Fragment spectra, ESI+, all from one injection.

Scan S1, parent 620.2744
116.070 (25, C5H10NO2+), 217.134 (100, C13H17N2O+), 233.094 (44), 245.129 (94, C14H17N2O2+), 358.145 (56, C20H24NO3S+), 360.188 (91), 361.200 (26), 487.194 (24), 505.211 (25, C24H33N4O6S+ loss of C5H9NO2), 540.008 (25)
Call: C29H42N5O8S+; most likely C29H41N5O8S as [M+H]+. No structure assigned. Class: Polypeptides. A better scan would help confirm this. Observed at 2.6 min.
Structure candidates for C29H41N5O8S [M+H]+, most likely first: CSCCC(NC(=O)C(N)CCC(=O)O)C(=O)N1CCCC1C(=O)NC(Cc1ccccc1)C(=O)N1CCCC1C(=O)O (in silico) (0.21); other (0.79)

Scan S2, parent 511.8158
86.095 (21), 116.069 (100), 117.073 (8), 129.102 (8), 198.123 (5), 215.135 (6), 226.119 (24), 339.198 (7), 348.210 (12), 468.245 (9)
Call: Fragments with one fitting formula: 116.069 C5H10NO2+, 86.095 C5H12N+. No confident formula. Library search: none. Observed at 2.6 min.

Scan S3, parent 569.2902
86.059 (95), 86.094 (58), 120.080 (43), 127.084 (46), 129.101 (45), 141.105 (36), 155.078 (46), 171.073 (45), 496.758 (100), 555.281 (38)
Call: Fragments with one fitting formula: 120.080 C8H10N+, 86.059 C4H8NO+. No confident formula. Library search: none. Observed at 2.3 min.

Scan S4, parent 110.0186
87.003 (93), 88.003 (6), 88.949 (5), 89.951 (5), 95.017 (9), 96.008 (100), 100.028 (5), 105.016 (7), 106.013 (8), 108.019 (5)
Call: Probably not a sample metabolite as such: magnesium adduct ion, MgC2H7O2Na+. A better scan would help confirm this. Observed at 11.3 min.

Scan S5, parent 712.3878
183.150 (53, C10H19N2O+), 211.144 (42, C11H19N2O2+), 217.120 (22, C10H13N6+), 312.193 (33), 427.253 (100), 428.252 (19), 496.278 (17, C23H38N5O7+), 597.323 (57), 598.329 (24), 712.382 (45, C32H54N7O11+ precursor)
Call: Ion formula probably C32H54N7O11+. Observed at 2.5 min.

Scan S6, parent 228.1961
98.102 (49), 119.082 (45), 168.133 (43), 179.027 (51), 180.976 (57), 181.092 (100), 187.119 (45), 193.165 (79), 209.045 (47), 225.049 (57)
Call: Ion formula probably C13H26NO2+. Much of the strong signal is not assigned to this ion. Observed at 3.4 min.

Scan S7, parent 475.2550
86.097 (49, C5H12N+), 116.070 (62, C5H10NO2+), 136.077 (75), 197.127 (25, C10H17N2O2+), 233.130 (26, C18H17+), 261.121 (42, C14H17N2O3+), 279.133 (100, C14H19N2O4+ loss of C10H16N2O2), 360.192 (36, C19H26N3O4+ loss of C5H9NO2), 376.184 (32, C19H26N3O5+ loss of C5H9NO), 475.256 (72, C24H35N4O6+ precursor)
Call: C24H35N4O6+; most likely C24H34N4O6 as [M+H]+. No structure assigned. A better scan would help confirm this. Observed at 2.4 min.
Structure candidates for C24H34N4O6 [M+H]+, most likely first: CC(C)C(N)C(=O)N1CCCC1C(=O)NC(Cc1ccc(O)cc1)C(=O)N1CCCC1C(=O)O (in silico) (0.11); other (0.89)

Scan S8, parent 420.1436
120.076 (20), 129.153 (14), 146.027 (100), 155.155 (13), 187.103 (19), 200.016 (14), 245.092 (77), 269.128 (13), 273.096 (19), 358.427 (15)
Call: Fragments with one fitting formula: 155.155 C9H19N2+. No confident formula. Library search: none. Observed at 2.1 min.

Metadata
Source given for the study: Homo sapiens
Mass spectrometer: maXis
Material: culture supernatant
Medium: reinforced clostridial medium
Setting: anaerobic
Strain: Clostridium cadaveris CC40 001C
Extract: SPE, 100% methanol elution
Method: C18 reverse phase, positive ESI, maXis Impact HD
Project: HMP cultures full set
